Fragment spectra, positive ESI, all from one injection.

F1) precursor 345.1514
mz 101.058 intensity 18 C5H9O2+ | mz 107.085 intensity 3 | mz 111.042 intensity 59 C6H7O2+ | mz 112.046 intensity 3 | mz 113.057 intensity 6 |
mz 127.074 intensity 12 C7H11O2+ | mz 129.052 intensity 6 C6H9O3+ | mz 145.082 intensity 3 | mz 155.069 intensity 100 C8H11O3+ | mz 156.074 intensity 6 |
mz 163.083 intensity 2 | mz 173.078 intensity 50 C8H13O4+ | mz 174.092 intensity 2 | mz 199.092 intensity 3 | mz 217.103 intensity 15 |
mz 218.110 intensity 3 | mz 240.227 intensity 18 | mz 241.230 intensity 3 | mz 254.125 intensity 2 | mz 260.165 intensity 2 |
mz 281.170 intensity 3 | mz 345.150 intensity 4 C16H25O8+ (precursor)
Best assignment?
Ion formula probably C16H25O8+. (p = 0.67). Retention time: 394 s. Collision energy 25.

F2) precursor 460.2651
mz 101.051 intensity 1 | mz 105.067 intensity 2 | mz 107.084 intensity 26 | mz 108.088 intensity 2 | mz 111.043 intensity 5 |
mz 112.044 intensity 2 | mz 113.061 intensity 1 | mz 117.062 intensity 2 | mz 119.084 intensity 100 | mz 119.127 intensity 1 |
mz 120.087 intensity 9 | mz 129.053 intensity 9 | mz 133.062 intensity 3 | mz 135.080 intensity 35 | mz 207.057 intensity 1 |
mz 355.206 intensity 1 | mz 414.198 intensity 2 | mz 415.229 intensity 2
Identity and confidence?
Low-mass fragments fit 135.080 C9H11O+, 119.084 C9H11+, 111.043 C6H7O2+, 107.084 C8H11+. No confident formula. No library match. Retention time: 396 s. Collision energy 34.

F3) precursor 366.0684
mz 122.059 intensity 15 C7H8NO+ | mz 123.062 intensity 3 | mz 136.038 intensity 3 C7H6NO2+ | mz 152.069 intensity 37 C8H10NO2+ | mz 153.071 intensity 5 |
mz 165.010 intensity 2 | mz 177.088 intensity 3 | mz 179.026 intensity 3 | mz 216.012 intensity 6 C11H5FN2S+• | mz 239.049 intensity 4 |
mz 273.067 intensity 4 | mz 284.043 intensity 3 C14H7FN3O3+ loss of C2H7FS | mz 290.068 intensity 3 | mz 293.068 intensity 4 C14H11F2N2O3+ loss of C2H3NS | mz 294.068 intensity 4 |
mz 317.058 intensity 2 | mz 318.065 intensity 4 C15H10F2N3O3+ loss of CH4S | mz 319.073 intensity 3 | mz 320.023 intensity 3 | mz 336.021 intensity 9 C14H8F2N3O3S+ loss of C2H6 |
mz 351.044 intensity 3 | mz 366.067 intensity 100 C16H14F2N3O3S+ (precursor)
Best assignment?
The ion is C16H14F2N3O3S+. (p = 0.95). Retention time: 396 s. Collision energy 27.
Chance of each structure for C16H15F2N3O4S [M+H-H2O]+: Pantoprazole, COc1ccnc(CS(=O)c2nc3cc(OC(F)F)ccc3[nH]2)c1OC 0.30; other 0.70

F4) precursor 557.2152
mz 101.061 intensity 10 | mz 111.042 intensity 41 C6H7O2+ | mz 123.114 intensity 14 | mz 129.052 intensity 12 C6H9O3+ | mz 155.016 intensity 10 |
mz 155.066 intensity 75 C6H12NaO3+ | mz 169.045 intensity 38 C6H10NaO4+ | mz 173.079 intensity 44 C8H13O4+ | mz 174.079 intensity 13 | mz 195.059 intensity 21 |
mz 197.107 intensity 8 | mz 199.095 intensity 11 C10H15O4+ | mz 213.089 intensity 16 C14H13O2+ | mz 217.106 intensity 16 | mz 239.085 intensity 20 C10H16NaO5+ |
mz 278.822 intensity 13 | mz 341.114 intensity 100 | mz 367.134 intensity 15 | mz 370.000 intensity 8 | mz 385.144 intensity 82 |
mz 437.214 intensity 8 C23H33O8+ | mz 557.217 intensity 15 C24H38NaO13+ (precursor)
What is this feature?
Ion C24H38NaO13+, likely [M+Na]+ of C24H38O13; structure open. (p = 0.92). Retention time: 397 s. Collision energy 42.
Chance of each structure for C24H38O13 [M+Na]+: O=C(O)CCCCC(=O)OCCOC(=O)CCCCC(=O)OCCOC(=O)CCCCC(=O)OCCO (in silico) 0.17; other 0.83

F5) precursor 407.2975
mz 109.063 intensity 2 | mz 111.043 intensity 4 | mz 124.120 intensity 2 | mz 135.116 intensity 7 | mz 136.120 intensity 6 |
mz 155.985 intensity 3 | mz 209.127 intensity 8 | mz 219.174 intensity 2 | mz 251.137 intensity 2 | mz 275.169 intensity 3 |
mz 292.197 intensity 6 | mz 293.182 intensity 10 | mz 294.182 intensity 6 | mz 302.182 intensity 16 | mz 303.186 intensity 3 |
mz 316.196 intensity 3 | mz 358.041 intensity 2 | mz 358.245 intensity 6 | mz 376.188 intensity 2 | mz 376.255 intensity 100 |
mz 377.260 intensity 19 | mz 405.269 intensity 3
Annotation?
Precursor loses CH5N to 376.255. Low-mass fragments fit 135.116 C10H15+. Formula candidates: C22H39N4O3+ (score 0.16, explains 46%). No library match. Retention time: 400 s. Collision energy 30.

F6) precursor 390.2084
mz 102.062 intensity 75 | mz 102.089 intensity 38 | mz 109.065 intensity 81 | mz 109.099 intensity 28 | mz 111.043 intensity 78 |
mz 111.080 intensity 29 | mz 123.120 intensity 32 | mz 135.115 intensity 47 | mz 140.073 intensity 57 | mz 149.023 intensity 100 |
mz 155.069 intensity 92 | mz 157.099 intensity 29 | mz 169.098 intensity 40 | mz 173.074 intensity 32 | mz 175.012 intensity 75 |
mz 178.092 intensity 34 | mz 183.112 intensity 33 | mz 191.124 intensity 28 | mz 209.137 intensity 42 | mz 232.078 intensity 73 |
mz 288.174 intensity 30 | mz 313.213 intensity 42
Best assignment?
Ion formula probably C18H32NO8+. The call may need more than this one scan. Retention time: 400 s. Collision energy 29.

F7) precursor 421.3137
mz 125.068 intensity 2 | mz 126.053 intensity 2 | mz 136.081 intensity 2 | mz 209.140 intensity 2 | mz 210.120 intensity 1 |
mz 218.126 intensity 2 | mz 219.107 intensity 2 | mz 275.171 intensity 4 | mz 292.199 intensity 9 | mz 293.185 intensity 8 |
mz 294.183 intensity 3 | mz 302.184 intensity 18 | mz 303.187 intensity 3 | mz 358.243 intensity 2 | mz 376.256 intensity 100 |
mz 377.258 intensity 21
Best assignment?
Precursor loses C2H7N to 376.256. Formula candidates: C23H41N4O3+ (score 0.33, explains 63%). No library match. Retention time: 403 s. Collision energy 31.

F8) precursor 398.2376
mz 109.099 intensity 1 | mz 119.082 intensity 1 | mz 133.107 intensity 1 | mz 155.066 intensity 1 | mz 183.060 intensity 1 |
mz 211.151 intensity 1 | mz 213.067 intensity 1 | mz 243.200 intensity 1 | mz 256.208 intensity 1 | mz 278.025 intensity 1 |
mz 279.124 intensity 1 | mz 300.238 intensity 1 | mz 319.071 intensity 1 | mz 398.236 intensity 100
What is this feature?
The ion is C21H33N3NaO3+. This ion alone may not settle the call. Retention time: 403 s. Collision energy 29.

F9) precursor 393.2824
mz 155.066 intensity 2 | mz 173.079 intensity 2 | mz 202.101 intensity 2 | mz 207.108 intensity 3 | mz 209.127 intensity 8 C11H17N2O2+ |
mz 210.127 intensity 4 | mz 218.125 intensity 2 | mz 219.109 intensity 2 | mz 224.137 intensity 2 | mz 275.170 intensity 3 |
mz 290.181 intensity 2 | mz 292.199 intensity 13 C16H26N3O2+ | mz 293.187 intensity 7 | mz 294.183 intensity 3 | mz 302.183 intensity 21 C19H26O3+• |
mz 303.182 intensity 2 | mz 308.195 intensity 2 | mz 315.225 intensity 2 | mz 325.083 intensity 2 | mz 359.241 intensity 2 |
mz 376.255 intensity 100 C21H34N3O3+ loss of NH3 | mz 377.258 intensity 23
What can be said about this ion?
Ion C21H37N4O3+, likely [M+NH4]+ of C21H33N3O3; structure open. Class: Benzene and substituted derivatives. (p = 0.89). Retention time: 403 s. Collision energy 29.
Chance of each structure for C21H33N3O3 [M+NH4]+: CC(C)(C)C(=O)Nc1cc(NC(=O)C(C)(C)C)cc(NC(=O)C(C)(C)C)c1 0.54; N-[3,5-bis(2-methylbutanoylamino)phenyl]-2-methylbutanamide, CCC(C)C(=O)Nc1cc(NC(=O)C(C)CC)cc(NC(=O)C(C)CC)c1 0.05; other 0.41

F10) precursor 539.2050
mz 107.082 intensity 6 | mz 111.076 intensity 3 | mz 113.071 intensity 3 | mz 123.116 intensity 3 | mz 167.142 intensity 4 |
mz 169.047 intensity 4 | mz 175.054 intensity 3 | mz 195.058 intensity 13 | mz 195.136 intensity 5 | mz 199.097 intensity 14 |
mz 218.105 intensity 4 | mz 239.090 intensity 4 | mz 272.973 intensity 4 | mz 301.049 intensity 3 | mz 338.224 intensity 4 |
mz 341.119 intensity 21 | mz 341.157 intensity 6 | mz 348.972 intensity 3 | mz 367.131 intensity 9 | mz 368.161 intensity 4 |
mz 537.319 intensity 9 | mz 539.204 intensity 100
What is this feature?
Ion formula probably C24H36NaO12+. This ion alone may not settle the call. Retention time: 403 s. Collision energy 41.

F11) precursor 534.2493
mz 101.057 intensity 10 | mz 111.043 intensity 34 C6H7O2+ | mz 111.083 intensity 2 | mz 113.056 intensity 6 | mz 119.051 intensity 1 |
mz 127.075 intensity 6 | mz 142.064 intensity 1 | mz 155.068 intensity 96 C8H11O3+ | mz 156.071 intensity 3 | mz 173.079 intensity 100 C8H13O4+ |
mz 174.085 intensity 3 | mz 196.991 intensity 1 | mz 199.097 intensity 3 | mz 217.107 intensity 8 | mz 284.033 intensity 2 |
mz 302.981 intensity 5 | mz 325.007 intensity 1 | mz 345.151 intensity 8 C16H25O8+ | mz 346.154 intensity 2 | mz 369.171 intensity 1 |
mz 371.160 intensity 2 | mz 411.208 intensity 1
Identity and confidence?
Ion formula probably C24H40NO12+. This ion alone may not settle the call. (p = 0.72). Retention time: 403 s. Collision energy 40.

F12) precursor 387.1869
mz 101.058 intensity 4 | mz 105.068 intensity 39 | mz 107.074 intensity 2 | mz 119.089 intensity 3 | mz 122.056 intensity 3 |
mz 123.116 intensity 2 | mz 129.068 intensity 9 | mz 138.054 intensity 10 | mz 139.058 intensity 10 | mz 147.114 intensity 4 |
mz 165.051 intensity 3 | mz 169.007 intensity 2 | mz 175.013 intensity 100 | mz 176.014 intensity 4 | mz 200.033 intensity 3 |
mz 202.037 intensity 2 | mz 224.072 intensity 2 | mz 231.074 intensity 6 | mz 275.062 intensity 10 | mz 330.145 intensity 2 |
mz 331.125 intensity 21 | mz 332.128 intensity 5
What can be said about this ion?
Precursor loses C4H8 to 331.125. Low-mass fragments fit 138.054 C7H8NO2+, 129.068 C10H9+, 105.068 C8H9+. No confident formula. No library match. Retention time: 404 s. Collision energy 29.

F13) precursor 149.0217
mz 107.083 intensity 2 | mz 109.064 intensity 1 | mz 119.083 intensity 1 | mz 121.027 intensity 19 C7H5O2+ loss of CO | mz 121.059 intensity 1 |
mz 121.100 intensity 3 | mz 122.029 intensity 6 | mz 126.964 intensity 4 | mz 146.103 intensity 2 | mz 149.022 intensity 100 C8H5O3+ (precursor)
Annotation?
The ion is C8H5O3+. A better scan would help confirm this. (p = 0.97). Retention time: 406 s. Collision energy 9.

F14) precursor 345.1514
mz 101.058 intensity 16 C5H9O2+ | mz 107.082 intensity 4 | mz 109.063 intensity 12 C7H9O+ | mz 111.042 intensity 60 C6H7O2+ | mz 112.044 intensity 9 |
mz 113.057 intensity 6 C6H9O2+ | mz 127.074 intensity 22 C7H11O2+ | mz 129.054 intensity 7 C6H9O3+ | mz 137.057 intensity 10 C8H9O2+ | mz 155.068 intensity 100 C8H11O3+ |
mz 156.071 intensity 4 | mz 173.079 intensity 85 C8H13O4+ | mz 181.162 intensity 3 | mz 183.173 intensity 10 C12H23O+ | mz 202.101 intensity 4 |
mz 214.118 intensity 6 | mz 217.106 intensity 13 | mz 240.229 intensity 12 | mz 241.233 intensity 5 | mz 243.063 intensity 3 |
mz 298.114 intensity 6 | mz 315.231 intensity 4
Identity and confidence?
Ion formula probably C16H25O8+. (p = 0.67). Retention time: 406 s. Collision energy 25.

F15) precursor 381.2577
mz 105.070 intensity 6 | mz 107.043 intensity 3 | mz 111.050 intensity 2 | mz 126.051 intensity 2 | mz 129.032 intensity 1 |
mz 143.083 intensity 3 | mz 171.061 intensity 100 C6H12NaO4+ | mz 172.063 intensity 4 | mz 173.076 intensity 38 C6H14NaO4+ | mz 216.187 intensity 1 |
mz 235.131 intensity 1 | mz 381.256 intensity 73 C20H38NaO5+ (precursor)
Which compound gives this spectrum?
Ion formula probably C20H38NaO5+. (p = 0.67). Retention time: 409 s. Collision energy 28.

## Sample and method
Sample origin: Homo sapiens
Mass spectrometer: Agilent 6550 QTOF
Method: RPLC positive mode
Material: follicular fluid
Sample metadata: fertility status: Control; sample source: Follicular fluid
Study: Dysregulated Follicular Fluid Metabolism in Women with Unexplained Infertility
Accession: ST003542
